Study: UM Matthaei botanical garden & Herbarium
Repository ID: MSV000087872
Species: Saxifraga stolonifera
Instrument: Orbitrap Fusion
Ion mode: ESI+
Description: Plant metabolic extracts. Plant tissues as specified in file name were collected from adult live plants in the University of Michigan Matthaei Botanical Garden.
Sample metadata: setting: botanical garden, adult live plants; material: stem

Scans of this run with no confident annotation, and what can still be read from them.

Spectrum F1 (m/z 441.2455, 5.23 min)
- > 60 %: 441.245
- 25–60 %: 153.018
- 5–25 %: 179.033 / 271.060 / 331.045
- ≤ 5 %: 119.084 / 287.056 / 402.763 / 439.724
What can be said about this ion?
C21H38NaO8+; most likely C21H38O8 as [M+Na]+. No structure assigned. This scan alone may not settle the call.
Peaks:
  441.245 precursor
  179.033 C9H7O4+
  153.018 C7H5O4+

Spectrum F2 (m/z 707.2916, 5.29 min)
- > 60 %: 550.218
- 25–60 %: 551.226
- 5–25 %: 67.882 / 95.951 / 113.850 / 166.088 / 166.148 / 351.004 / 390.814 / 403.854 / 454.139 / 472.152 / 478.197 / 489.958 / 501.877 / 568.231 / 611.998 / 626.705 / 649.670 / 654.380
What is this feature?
C36H43N4O11+; most likely C36H42N4O11 as [M+H]+. No structure assigned. This scan alone may not settle the call.
Peaks:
  550.218 C29H32N3O8+
  478.197 C26H28N3O6+
  472.152 C26H22N3O6+
  454.139 C26H20N3O5+

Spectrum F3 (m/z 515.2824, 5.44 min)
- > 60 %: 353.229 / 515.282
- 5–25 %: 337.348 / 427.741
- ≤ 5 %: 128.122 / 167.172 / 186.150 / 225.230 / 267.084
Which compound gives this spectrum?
Best ion formula, uncertain: C24H44NaO10+.
Peaks:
  515.282 precursor
  353.229 C18H34NaO5+
  267.084 C11H16NaO6+

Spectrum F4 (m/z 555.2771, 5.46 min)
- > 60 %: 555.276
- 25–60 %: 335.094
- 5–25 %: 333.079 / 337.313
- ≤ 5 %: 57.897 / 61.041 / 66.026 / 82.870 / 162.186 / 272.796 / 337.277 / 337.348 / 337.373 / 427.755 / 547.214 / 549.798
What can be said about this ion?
Best ion formula, uncertain: C26H44NaO11+. This scan alone may not settle the call.
Peaks:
  555.276 precursor
  335.094 C11H20NaO10+
  333.079 C11H18NaO10+

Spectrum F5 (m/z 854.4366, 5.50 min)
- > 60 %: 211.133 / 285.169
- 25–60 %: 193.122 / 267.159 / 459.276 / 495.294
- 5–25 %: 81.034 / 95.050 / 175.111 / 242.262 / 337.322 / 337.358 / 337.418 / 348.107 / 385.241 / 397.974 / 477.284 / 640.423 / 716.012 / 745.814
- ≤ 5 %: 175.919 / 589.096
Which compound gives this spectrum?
Best ion formula, uncertain: C39H68NO19+.
Peaks:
  640.423 C38H58NO7+
  495.294 C27H43O8+
  477.284 C27H41O7+
  459.276 C27H39O6+
  348.107 C17H18NO7+
  285.169 C15H25O5+
  267.159 C15H23O4+
  211.133 C12H19O3+
  193.122 C12H17O2+
  175.111 C12H15O+
  95.050 C6H7O+
  81.034 C5H5O+

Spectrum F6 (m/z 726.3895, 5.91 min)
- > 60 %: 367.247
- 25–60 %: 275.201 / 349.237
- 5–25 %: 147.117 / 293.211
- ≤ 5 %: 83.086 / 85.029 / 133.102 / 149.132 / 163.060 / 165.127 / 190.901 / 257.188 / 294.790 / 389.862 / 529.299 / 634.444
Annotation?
Best ion formula, uncertain: C33H60NO16+.
Peaks:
  367.247 C21H35O5+
  349.237 C21H33O4+
  293.211 C18H29O3+
  275.201 C18H27O2+
  147.117 C11H15+

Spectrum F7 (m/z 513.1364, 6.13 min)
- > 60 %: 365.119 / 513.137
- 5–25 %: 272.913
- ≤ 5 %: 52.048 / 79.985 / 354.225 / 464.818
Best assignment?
Best ion formula, uncertain: C24H26NaO11+.
Peaks:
  513.137 precursor
  365.119 C16H22NaO8+

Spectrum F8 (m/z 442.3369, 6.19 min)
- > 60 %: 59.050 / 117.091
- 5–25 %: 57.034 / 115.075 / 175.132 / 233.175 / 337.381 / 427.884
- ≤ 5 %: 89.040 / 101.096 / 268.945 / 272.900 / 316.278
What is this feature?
Likely PPG (7), CC(O)COC(C)COC(C)COC(C)COC(C)COC(C)COC(C)CO (C21H44O8, [M+NH4]+).
Peaks:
  233.175 C12H25O4+
  175.132 C9H19O3+
  117.091 C6H13O2+
  115.075 C6H11O2+
  101.096 C6H13O+
  59.050 C3H7O+
  57.034 C3H5O+
Structure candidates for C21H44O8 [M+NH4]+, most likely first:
  PPG (7), CC(O)COC(C)COC(C)COC(C)COC(C)COC(C)COC(C)CO 0.85
  CC(O)COCC(C)OCC(C)OCC(C)OCC(C)OCC(C)OCC(C)O 0.03
  other 0.12

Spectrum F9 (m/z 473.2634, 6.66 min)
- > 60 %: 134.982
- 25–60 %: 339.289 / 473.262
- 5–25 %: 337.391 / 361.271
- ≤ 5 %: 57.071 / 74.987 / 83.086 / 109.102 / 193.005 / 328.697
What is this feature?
[M+Na]+ of C22H43O7P; a weak lead is CCCCCCCCC=CCCCCCCCC(=O)OCC(O)COP(=O)(O)OC or something close to it.
Peaks:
  473.262 precursor
  361.271 C21H38NaO3+
  339.289 C21H39O3+
  134.982 CH5NaO4P+
  109.102 C8H13+
  83.086 C6H11+
  57.071 C4H9+
Structure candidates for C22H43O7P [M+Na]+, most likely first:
  CCCCCCCCC=CCCCCCCCC(=O)OCC(O)COP(=O)(O)OC 0.52
  CCCCCCCCC=CCCCCCCCC(=O)OC(CO)COP(=O)(O)OC 0.08
  other 0.40

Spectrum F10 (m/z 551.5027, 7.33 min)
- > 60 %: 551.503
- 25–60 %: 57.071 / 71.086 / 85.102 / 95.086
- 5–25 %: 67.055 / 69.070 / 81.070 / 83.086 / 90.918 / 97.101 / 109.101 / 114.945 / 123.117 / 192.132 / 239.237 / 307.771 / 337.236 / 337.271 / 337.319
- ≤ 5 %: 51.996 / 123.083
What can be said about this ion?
Best ion formula, uncertain: C35H67O4+.
Peaks:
  551.503 precursor
  239.237 C16H31O+
  123.117 C9H15+
  109.101 C8H13+
  97.101 C7H13+
  95.086 C7H11+
  85.102 C6H13+
  83.086 C6H11+
  81.070 C6H9+
  71.086 C5H11+
  69.070 C5H9+
  67.055 C5H7+
  57.071 C4H9+

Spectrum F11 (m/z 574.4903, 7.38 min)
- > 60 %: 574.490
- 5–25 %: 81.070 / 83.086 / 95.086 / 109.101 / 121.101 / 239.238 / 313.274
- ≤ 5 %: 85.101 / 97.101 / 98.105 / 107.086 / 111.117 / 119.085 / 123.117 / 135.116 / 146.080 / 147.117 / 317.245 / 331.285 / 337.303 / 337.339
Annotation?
Best ion formula, uncertain: C37H65O4+.

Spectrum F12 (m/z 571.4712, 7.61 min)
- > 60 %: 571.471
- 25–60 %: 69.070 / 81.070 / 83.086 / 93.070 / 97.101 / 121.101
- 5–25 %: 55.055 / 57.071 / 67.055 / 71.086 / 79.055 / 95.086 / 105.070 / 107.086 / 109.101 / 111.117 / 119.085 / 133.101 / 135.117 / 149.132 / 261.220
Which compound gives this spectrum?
Best ion formula, uncertain: C37H63O4+.
Peaks:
  571.471 precursor
  261.220 C18H29O+
  149.132 C11H17+
  135.117 C10H15+
  133.101 C10H13+
  121.101 C9H13+
  119.085 C9H11+
  111.117 C8H15+
  109.101 C8H13+
  107.086 C8H11+
  105.070 C8H9+
  97.101 C7H13+
  95.086 C7H11+
  93.070 C7H9+
  83.086 C6H11+
  81.070 C6H9+
  79.055 C6H7+
  71.086 C5H11+
  69.070 C5H9+
  67.055 C5H7+
  57.071 C4H9+
  55.055 C4H7+

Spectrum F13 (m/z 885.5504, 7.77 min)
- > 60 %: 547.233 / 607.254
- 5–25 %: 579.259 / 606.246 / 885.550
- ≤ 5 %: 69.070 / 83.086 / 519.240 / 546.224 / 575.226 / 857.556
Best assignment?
[M+H]+ of C55H72N4O6; a weak lead is Pheophytin-b, C=Cc1c(C)c2cc3nc(c4c5[nH]c(cc6nc(cc1[nH]2)C(C=O)=C6CC)c(C)c5C(=O)C4C(=O)OC)C(CCC(=O)OCC=C(C)CCCC(C)CCCC(C)CCCC(C)C)C3C or something close to it.
Peaks:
  885.550 precursor
  857.556 C54H73N4O5+ (CO lost)
  607.254 C35H35N4O6+
  606.246 C35H34N4O6+•
  579.259 C34H35N4O5+
  547.233 C33H31N4O4+
Structure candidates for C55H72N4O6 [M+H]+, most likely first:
  Pheophytin-b, C=Cc1c(C)c2cc3nc(c4c5[nH]c(cc6nc(cc1[nH]2)C(C=O)=C6CC)c(C)c5C(=O)C4C(=O)OC)C(CCC(=O)OCC=C(C)CCCC(C)CCCC(C)CCCC(C)C)C3C 0.67
  other 0.33

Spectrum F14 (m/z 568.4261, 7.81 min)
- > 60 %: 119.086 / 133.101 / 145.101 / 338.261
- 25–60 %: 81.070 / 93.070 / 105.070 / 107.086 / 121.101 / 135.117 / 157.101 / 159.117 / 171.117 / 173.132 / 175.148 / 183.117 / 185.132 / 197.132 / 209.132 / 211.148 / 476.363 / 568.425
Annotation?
Small ions: 173.132 C13H17+, 171.117 C13H15+, 159.117 C12H15+, 157.101 C12H13+, 145.101 C11H13+, 135.117 C10H15+, 133.101 C10H13+, 121.101 C9H13+, 119.086 C9H11+, 107.086 C8H11+, 105.070 C8H9+, 93.070 C7H9+, 81.070 C6H9+. Candidate ion formulas, none certain: C38H54N3O+ (score 0.14, explains 100%). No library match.

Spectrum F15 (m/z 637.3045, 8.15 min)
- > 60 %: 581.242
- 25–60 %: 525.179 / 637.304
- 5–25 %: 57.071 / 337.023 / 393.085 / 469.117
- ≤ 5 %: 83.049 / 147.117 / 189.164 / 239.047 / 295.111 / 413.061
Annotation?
Best ion formula, uncertain: C37H41N4O6+. This scan alone may not settle the call.
Peaks:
  637.304 precursor
  581.242 C33H33N4O6+ (C4H8 lost)
  525.179 C29H25N4O6+
  469.117 C25H17N4O6+
  393.085 C19H13N4O6+
  57.071 C4H9+
Structure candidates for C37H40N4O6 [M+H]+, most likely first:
  C=Cc1c(C)c2cc3nc(c(CC(=O)OC)c4nc(cc5[nH]c(cc1[nH]2)c(C)c5CC)C(C)=C4C(=O)OC)C(=CCC(=O)OC)C3C 0.16
  other 0.84
